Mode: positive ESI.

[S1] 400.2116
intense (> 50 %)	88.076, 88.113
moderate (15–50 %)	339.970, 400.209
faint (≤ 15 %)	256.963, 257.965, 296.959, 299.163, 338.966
Formula candidates: C23H30NO5+ (score 0.23, explains 40%). Small ions: 88.113 C5H14N+, 88.076 C4H10NO+. Observed at 7 s.

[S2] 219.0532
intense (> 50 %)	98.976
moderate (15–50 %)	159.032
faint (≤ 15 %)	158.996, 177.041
Likely metal adduct ion. Observed at 9 s.

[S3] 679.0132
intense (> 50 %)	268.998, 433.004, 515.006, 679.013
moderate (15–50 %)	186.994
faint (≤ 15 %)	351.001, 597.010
Probably not a sample metabolite as such: salt cluster ion, C16H24O16Na9+. Observed at 24 s.

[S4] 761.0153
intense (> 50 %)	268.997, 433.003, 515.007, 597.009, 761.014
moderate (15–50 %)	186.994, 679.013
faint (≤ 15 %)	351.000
Probably not a sample metabolite as such: salt cluster ion, C18H27O18Na10+. Observed at 24 s.

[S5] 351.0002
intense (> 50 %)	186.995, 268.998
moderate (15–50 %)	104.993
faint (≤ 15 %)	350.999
Probably not a sample metabolite as such: salt cluster ion, C8H12O8Na5+. Observed at 26 s.

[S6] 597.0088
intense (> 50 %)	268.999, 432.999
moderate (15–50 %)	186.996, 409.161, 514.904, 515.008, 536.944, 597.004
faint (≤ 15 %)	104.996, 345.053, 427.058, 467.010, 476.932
Probably not a sample metabolite as such: salt cluster ion, C14H21O14Na8+. Observed at 27 s.

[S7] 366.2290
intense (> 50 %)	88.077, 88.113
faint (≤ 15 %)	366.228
Formula candidates: C20H32NO5+ (score 0.25, explains 74%). Small ions: 88.113 C5H14N+, 88.077 C4H10NO+. Observed at 45 s.

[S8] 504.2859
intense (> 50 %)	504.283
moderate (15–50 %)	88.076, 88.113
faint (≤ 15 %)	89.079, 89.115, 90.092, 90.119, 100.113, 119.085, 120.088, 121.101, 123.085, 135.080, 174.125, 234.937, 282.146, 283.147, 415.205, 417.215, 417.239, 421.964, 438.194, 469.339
Small ions: 121.101 C9H13+, 100.113 C6H14N+, 90.092 C4H12NO+, 88.113 C5H14N+, 88.076 C4H10NO+. Observed at 45 s.

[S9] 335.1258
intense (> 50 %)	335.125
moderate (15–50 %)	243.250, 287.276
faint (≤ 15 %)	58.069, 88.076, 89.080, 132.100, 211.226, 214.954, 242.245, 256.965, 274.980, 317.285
Composition C19H20NaO4+; not identified further. This ion alone may not settle the call. Observed at 50 s.

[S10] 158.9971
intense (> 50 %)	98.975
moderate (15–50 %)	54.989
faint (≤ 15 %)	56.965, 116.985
Likely inorganic or metal-containing ion. Observed at 67 s.

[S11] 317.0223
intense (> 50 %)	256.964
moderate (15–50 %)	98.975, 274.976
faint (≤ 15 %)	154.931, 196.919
Likely inorganic or metal-containing ion. Observed at 82 s.

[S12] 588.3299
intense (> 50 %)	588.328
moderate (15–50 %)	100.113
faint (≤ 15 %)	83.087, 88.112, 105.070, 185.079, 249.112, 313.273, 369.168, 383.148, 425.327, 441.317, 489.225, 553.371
Formula candidates: C29H51NO9P+ (score 0.19, explains 96%); C36H46NO6+ (score 0.10, explains 96%). Small ions: 105.070 C8H9+, 100.113 C6H14N+, 83.087 C6H11+. Observed at 92 s.

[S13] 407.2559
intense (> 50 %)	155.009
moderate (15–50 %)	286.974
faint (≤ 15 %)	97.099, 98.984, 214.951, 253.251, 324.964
Formula candidates: C20H40O6P+ (score 0.38, explains 56%). Observed at 104 s.

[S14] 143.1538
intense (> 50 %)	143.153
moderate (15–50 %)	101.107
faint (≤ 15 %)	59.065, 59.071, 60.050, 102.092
Likely formula C8H18N2 ([M+H]+, ion C8H19N2+). Observed at 134 s.

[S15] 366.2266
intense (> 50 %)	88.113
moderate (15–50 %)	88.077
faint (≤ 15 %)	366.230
Formula candidates: C20H32NO5+ (score 0.63, explains 80%). If C20H32NO5+: fragment formulas: 88.113 C5H14N+, 88.077 C4H10NO+. Observed at 135 s.

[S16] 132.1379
intense (> 50 %)	86.097 [C5H12N+ (C2H6O lost)], 132.138 [precursor]
faint (≤ 15 %)	58.066 [C3H8N+ (C4H10O lost)], 58.072, 72.080 [C4H10N+ (C3H8O lost)], 73.038, 90.091 [C4H12NO+ (C3H6 lost)], 114.130
Likely formula C7H17NO ([M+H]+, ion C7H18NO+). Observed at 165 s.
Chance of each structure for C7H17NO [M+H]+: 13% N-methyl-N-propylpropan-1-amine oxide, CCC[N+](C)([O-])CCC (in silico); 87% none of these

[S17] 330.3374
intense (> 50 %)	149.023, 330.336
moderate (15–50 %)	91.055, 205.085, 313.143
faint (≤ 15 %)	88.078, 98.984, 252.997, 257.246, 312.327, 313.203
Ion formula probably C20H44NO2+. Observed at 166 s.

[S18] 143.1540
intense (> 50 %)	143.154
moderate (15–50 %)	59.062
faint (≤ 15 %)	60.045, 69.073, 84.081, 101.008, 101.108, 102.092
Likely formula C8H18N2 ([M+H]+, ion C8H19N2+). Observed at 180 s.

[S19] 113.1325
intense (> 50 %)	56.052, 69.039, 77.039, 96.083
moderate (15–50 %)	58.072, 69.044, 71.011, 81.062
Ion formula probably C8H17+. Observed at 213 s.

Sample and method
Preparation in this study: Serum lipid extraction.
Method: LC-QTOF positive mode
Run type: standard
Material: lipid standards
Dataset: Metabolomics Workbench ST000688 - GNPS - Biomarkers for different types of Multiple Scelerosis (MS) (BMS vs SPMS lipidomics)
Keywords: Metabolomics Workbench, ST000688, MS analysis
